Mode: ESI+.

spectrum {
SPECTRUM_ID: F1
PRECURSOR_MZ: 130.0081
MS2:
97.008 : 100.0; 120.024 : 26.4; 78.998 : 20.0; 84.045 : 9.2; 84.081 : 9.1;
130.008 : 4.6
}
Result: Reads as aluminium adduct ion (AlC3H5NO3+). Estimated probability 0.52. RT = 1.3 min

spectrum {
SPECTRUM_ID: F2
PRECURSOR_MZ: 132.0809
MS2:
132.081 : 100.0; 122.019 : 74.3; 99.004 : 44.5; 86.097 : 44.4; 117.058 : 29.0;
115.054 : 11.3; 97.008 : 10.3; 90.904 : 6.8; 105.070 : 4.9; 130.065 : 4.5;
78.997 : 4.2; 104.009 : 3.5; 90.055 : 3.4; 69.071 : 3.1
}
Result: The ion is C9H10N+. Much of the strong signal is not assigned to this ion. RT = 1.3 min

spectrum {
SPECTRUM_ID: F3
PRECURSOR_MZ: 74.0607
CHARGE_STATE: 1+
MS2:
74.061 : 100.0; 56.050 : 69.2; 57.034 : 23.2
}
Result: Tentative composition C3H8NO+. Estimated probability 0.89. RT = 1.3 min.
Structure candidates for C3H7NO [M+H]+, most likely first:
- 2-aminoprop-2-en-1-ol, C=C(N)CO (0.15)
- N-Methylacetamide, CNC(C)=O (0.11)
- Propanamide, CCC(N)=O (0.09)
- 3-aminoprop-2-en-1-ol, NC=CCO (0.08)
- Aminoacetone, CC(=O)CN (0.07)
- not listed (0.50)
Annotated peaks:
- 56.050 = C3H6N+ (H2O lost)
- 57.034 = C3H5O+ (NH3 lost)
- 74.061 = C3H8NO+ (precursor)

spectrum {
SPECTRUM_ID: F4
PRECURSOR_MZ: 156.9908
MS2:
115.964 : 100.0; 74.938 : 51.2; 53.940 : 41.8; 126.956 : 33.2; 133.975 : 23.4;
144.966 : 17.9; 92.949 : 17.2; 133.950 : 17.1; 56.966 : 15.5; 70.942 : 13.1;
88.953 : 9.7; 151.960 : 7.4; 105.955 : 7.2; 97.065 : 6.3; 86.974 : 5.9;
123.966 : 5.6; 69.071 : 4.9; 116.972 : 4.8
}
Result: Reads as inorganic or metal-containing ion. Estimated probability 0.80. RT = 1.3 min

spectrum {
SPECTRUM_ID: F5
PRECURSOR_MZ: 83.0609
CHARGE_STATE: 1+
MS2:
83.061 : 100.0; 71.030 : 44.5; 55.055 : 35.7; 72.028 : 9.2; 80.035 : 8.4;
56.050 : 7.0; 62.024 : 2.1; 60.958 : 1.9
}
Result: Likely formula C4H6N2 ([M+H]+, ion C4H7N2+). RT = 1.4 min

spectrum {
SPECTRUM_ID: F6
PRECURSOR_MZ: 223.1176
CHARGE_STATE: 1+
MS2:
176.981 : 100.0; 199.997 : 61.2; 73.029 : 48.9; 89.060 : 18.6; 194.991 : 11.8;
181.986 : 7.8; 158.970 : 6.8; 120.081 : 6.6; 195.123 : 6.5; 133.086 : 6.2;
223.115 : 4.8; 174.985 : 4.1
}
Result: The ion is C9H19O6+. Much of the strong signal is not assigned to this ion. RT = 1.3 min

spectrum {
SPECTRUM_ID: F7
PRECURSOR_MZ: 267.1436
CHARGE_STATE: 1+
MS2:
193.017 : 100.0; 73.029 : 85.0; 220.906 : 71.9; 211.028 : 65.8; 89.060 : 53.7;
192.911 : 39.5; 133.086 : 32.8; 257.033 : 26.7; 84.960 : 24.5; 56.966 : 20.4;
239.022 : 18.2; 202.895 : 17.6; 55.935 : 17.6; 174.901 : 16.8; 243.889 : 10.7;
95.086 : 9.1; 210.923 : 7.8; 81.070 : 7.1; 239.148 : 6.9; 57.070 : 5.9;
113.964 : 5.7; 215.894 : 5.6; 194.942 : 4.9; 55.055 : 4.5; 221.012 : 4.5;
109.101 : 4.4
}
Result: Likely formula C11H22O7 ([M+H]+, ion C11H23O7+). Much of the strong signal is not assigned to this ion. RT = 1.4 min

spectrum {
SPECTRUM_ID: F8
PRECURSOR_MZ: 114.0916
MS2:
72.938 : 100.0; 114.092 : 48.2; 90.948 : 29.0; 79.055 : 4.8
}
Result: Tentative composition C6H12NO+. Much of the strong signal is not assigned to this ion. RT = 1.4 min

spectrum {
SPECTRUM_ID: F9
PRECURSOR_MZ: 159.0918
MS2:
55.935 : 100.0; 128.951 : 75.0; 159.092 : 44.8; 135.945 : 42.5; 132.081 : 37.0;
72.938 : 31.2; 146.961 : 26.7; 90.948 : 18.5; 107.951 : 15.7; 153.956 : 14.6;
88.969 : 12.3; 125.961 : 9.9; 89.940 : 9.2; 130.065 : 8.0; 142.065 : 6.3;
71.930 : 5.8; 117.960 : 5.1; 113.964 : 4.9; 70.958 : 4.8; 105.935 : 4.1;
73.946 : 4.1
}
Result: Reads as inorganic or metal-containing ion. Estimated probability 0.80. RT = 1.3 min

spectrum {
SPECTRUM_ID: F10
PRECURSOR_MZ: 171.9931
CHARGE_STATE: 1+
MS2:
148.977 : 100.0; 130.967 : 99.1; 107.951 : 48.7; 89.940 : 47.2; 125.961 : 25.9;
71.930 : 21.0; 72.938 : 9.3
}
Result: Reads as inorganic or metal-containing ion. Estimated probability 0.80. RT = 1.3 min

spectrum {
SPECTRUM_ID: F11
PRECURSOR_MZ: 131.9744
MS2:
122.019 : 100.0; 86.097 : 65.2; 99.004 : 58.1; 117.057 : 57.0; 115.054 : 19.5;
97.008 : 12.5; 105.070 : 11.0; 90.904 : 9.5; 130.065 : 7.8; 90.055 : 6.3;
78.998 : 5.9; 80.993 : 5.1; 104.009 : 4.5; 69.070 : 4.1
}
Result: Unassigned. RT = 1.2 min

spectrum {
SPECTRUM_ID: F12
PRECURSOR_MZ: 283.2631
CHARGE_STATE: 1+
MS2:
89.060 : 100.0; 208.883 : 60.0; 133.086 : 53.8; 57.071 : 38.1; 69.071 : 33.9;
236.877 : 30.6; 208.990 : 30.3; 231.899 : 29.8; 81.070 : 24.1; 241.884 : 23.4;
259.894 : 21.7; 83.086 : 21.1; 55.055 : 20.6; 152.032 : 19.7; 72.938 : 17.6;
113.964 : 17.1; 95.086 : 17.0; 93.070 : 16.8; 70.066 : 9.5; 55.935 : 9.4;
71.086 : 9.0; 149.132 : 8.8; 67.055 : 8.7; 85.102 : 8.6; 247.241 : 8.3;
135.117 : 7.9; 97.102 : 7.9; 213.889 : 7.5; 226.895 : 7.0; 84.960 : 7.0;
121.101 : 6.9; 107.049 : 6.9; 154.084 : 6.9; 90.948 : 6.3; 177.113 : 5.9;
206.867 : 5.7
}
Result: A weak lead: FA 18:1, C18H34O2, [M+H]+. RT = 1.4 min

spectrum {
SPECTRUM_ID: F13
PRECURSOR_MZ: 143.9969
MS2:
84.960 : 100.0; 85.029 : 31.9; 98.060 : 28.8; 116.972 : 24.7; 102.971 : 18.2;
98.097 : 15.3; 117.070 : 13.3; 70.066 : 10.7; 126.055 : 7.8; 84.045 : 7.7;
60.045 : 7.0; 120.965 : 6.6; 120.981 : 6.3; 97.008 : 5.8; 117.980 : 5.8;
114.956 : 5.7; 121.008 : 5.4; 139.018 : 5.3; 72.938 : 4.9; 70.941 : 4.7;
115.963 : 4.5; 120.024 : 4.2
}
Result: Reads as inorganic or metal-containing ion. This scan alone may not settle the call. Estimated probability 0.78. RT = 1.3 min

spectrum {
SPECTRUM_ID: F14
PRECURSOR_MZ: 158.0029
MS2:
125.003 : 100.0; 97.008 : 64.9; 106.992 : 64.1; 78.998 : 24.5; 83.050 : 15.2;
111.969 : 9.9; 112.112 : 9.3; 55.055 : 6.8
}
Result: Unassigned. RT = 1.3 min

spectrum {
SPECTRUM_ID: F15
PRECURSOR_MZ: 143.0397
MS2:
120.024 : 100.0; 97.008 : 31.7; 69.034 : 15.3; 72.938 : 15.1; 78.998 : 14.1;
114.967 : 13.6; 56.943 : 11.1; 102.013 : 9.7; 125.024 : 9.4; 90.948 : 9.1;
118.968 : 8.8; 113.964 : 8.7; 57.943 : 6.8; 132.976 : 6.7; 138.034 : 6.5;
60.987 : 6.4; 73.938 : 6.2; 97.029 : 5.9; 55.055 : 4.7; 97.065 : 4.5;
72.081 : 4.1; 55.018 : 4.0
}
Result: Fragments with one fitting formula: 69.034 C4H5O+. RT = 1.4 min

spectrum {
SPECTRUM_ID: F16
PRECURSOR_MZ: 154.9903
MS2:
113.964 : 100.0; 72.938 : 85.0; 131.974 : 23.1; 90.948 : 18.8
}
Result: Reads as inorganic or metal-containing ion. Estimated probability 0.80. RT = 1.3 min

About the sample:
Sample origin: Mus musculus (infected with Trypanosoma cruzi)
Acquired on: Q Exactive
Health: acute Chagas disease
Latitude and longitude as deposited: 35.19 N, 97.44 W
Extract: methanol (100%)
Treatment: vehicle
Method: polar C18, positive mode, Q Exactive
Material: blood plasma
Title: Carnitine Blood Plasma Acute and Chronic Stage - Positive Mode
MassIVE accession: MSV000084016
